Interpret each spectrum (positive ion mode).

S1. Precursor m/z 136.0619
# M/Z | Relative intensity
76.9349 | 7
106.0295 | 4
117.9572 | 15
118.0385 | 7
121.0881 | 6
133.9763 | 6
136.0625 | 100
Best ion formula, uncertain: C5H6N5+. Eluted at 10.8 min.

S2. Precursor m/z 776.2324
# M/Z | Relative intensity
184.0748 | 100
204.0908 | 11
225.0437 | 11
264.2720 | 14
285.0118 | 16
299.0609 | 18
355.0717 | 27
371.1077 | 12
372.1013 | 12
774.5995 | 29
Likely siloxane background ion. This scan alone may not settle the call. Confidence 0.93. Eluted at 10.9 min.

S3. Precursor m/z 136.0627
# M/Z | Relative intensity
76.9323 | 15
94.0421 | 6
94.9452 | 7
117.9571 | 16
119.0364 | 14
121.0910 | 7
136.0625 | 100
Best ion formula, uncertain: C5H6N5+. This scan alone may not settle the call. Eluted at 12.0 min.

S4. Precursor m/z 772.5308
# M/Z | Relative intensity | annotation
146.9820 | 12 | C2H5NaO4P+
164.0066 | 19 | 
184.0747 | 100 | 
631.5115 | 13 | C39H70NO3P+•
729.4796 | 31 | 
730.4927 | 18 | C41H72NaO7P+•
756.5499 | 16 | 
761.5831 | 12 | 
769.5065 | 11 | 
772.5292 | 84 | C43H76NNaO7P+ (precursor)
Best ion formula, uncertain: C43H76NNaO7P+. Another ion of the same compound would help confirm this. Confidence 0.86. Eluted at 11.9 min.

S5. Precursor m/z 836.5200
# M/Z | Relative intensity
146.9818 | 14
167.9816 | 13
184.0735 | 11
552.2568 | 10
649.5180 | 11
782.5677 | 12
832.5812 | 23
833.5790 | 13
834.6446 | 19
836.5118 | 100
Not annotated. Eluted at 12.9 min.

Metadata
Organism or sample type: Mus musculus
Acquired on: maXis
Study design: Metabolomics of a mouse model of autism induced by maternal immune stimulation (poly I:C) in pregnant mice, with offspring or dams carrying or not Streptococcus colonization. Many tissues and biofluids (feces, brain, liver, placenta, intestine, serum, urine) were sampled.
Treatment: saline, no Streptococcus
Material: brain
Project: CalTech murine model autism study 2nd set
